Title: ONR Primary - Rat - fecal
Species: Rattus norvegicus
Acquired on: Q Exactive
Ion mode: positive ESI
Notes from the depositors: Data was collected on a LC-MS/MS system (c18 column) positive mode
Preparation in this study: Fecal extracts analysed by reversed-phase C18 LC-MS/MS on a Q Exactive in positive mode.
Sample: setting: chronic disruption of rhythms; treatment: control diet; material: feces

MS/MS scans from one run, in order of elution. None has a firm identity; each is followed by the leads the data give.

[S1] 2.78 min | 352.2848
Trace (0-10%): 284.0456, 262.1071, 246.0877, 244.0977, 218.1175, 164.0474, 84.0806 [C5H10N+], 53.0367
Major (30-70%): 91.0544 [C7H7+]
Dominant (70-100%): 352.2849 [C21H38NO3+ (precursor)]
Call: The ion is C21H38NO3+. Likely class: Benzene and substituted derivatives. A better scan would help confirm this.

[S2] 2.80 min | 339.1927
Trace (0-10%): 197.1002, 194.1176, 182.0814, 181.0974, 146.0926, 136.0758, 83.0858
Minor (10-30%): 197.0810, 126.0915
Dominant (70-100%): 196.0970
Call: Fragments with one fitting formula: 126.0915 C7H12NO+, 83.0858 C6H11+. Formula candidates: C17H27N2O5+ (87% of fragment height).

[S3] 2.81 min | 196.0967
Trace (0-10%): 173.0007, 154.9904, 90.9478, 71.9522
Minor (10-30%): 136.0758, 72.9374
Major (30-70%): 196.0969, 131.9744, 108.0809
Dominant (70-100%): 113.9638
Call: The ion is C10H14NO3+. A better scan would help confirm this. Much of the strong signal is not assigned to this ion.

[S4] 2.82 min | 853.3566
Minor (10-30%): 276.1073 [C11H18NO7+], 229.1190 [C10H17N2O4+], 170.0812 [C8H12NO3+], 151.0865 [C8H11N2O+]
Major (30-70%): 169.0978 [C8H13N2O2+], 152.0708 [C8H10NO2+], 126.0551 [C6H8NO2+], 110.0601 [C6H8NO+]
Dominant (70-100%): 211.1078 [C10H15N2O3+], 167.0819 [C8H11N2O2+]
Call: Best ion formula, uncertain: C35H57N4O20+.

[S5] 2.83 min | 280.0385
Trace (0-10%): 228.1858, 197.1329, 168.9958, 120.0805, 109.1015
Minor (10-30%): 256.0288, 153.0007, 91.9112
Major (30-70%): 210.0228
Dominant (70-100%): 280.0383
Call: Fragments with one fitting formula: 120.0805 C8H10N+.

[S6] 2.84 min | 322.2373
Trace (0-10%): 214.1802 [C12H24NO2+], 197.1004, 196.0969 [C10H14NO3+], 58.0657 [C3H8N+]
Minor (10-30%): 230.1752 [C12H24NO3+ loss of C7H8], 182.0811 [C9H12NO3+], 124.0762 [C7H10NO+]
Major (30-70%): 164.0707 [C9H10NO2+], 91.0543 [C7H7+]
Dominant (70-100%): 322.2377 [C19H32NO3+ (precursor)]
Call: Ion C19H32NO3+, likely [M]+ of C19H32NO3; structure open.
Possible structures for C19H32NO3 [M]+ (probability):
C[N+](C)(CCCCCCCCC(O)C(=O)O)Cc1ccccc1 (in silico) 0.20
none of these 0.80

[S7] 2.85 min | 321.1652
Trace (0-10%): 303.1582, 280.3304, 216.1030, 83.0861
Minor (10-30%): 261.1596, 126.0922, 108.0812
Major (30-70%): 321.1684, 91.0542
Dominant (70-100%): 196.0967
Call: Formula candidates: C13H25N2O7+ (56% of fragment height). Top candidate: [M+H]+ of C13H24N2O7. Assuming C13H25N2O7+: fragments: 196.0967 C10H14NO3+, 126.0922 C7H12NO+, 108.0812 C7H10N+, 91.0542 C7H7+, 83.0861 C6H11+.

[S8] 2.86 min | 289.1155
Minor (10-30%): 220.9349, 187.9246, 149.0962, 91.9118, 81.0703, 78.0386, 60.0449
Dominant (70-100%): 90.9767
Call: The ion is C13H18N2NaO4+. Another ion of the same compound would help confirm this.
